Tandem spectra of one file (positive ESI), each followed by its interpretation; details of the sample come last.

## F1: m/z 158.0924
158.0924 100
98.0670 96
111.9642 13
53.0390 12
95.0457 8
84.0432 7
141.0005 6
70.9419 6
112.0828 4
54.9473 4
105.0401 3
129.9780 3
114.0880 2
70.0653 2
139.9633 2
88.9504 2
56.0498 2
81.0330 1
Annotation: Tentative composition C6H12N3O2+. This scan alone may not settle the call. Retention 1.3 min.

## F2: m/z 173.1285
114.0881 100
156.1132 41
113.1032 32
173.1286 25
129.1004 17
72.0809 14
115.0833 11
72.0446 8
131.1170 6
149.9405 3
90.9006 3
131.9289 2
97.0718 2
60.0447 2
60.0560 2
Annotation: Likely formula C8H16N2O2 ([M+H]+, ion C8H17N2O2+). Some main peaks are unassigned, so the spectrum may be mixed. Retention 1.3 min.

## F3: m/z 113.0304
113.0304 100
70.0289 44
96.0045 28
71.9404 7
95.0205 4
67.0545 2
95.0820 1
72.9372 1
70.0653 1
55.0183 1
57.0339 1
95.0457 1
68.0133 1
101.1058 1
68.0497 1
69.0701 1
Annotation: Precursor loses NH3 to 96.0045. No confident formula. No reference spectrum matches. Retention 1.3 min.

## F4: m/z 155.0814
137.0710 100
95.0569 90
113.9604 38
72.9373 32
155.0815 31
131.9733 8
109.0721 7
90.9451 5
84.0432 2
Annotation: The ion is C7H11N2O2+. This scan alone may not settle the call. Some main peaks are unassigned, so the spectrum may be mixed. Retention 1.3 min.

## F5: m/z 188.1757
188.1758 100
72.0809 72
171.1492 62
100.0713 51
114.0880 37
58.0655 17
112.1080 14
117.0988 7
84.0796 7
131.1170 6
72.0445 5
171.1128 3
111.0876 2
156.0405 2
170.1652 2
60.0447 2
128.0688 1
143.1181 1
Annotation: Tentatively N8-Acetylspermidine, CC(=O)NCCCCNCCCN (C9H21N3O, [M+H]+). This scan alone may not settle the call. Confidence 0.60. Retention 1.4 min.
Possible structures for C9H21N3O [M+H]+ (probability): N8-Acetylspermidine, CC(=O)NCCCCNCCCN 0.60; not listed 0.40
Annotated peaks: 58.0655 C3H8N+; 72.0445 C3H6NO+; 72.0809 C4H10N+; 84.0796 C5H10N+; 131.1170 C6H15N2O+; 171.1492 C9H19N2O+; 188.1758 precursor

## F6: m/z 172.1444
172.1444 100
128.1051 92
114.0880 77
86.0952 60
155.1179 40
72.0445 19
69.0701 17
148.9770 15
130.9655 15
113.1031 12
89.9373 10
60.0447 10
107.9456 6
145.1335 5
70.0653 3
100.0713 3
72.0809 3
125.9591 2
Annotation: Tentative composition C8H18N3O+. Retention 1.4 min.

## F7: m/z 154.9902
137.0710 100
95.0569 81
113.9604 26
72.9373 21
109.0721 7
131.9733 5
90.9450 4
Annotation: Probably not a sample metabolite as such: iron adduct ion, FeC4H7N2O+. This scan alone may not settle the call. Confidence 0.88. Retention 1.4 min.

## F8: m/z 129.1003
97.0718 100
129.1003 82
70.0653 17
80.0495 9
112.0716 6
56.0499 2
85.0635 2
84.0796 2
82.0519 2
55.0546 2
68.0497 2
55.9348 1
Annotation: No confident formula. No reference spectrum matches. Retention 1.4 min.

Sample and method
Species: Caenorhabditis elegans
Mass spectrometer: Q Exactive HF
Study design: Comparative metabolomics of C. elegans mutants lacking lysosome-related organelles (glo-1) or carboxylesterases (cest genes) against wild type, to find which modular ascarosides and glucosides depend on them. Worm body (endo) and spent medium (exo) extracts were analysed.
Preparation in this study: Methanol extraction of lyophilized worm pellets or spent medium; Vanquish UHPLC, Hypersil GOLD C18, water-acetonitrile with 0.1% formic acid; Q Exactive HF, positive mode, MS2 acquisition.
Method: positive ion mode
Genotype: cest-33 mutant
Material: spent medium (exo-metabolome)
Project: Modular metabolite assembly in C. elegans depends on carboxylesterases and formation of lysosome-related organelles
MassIVE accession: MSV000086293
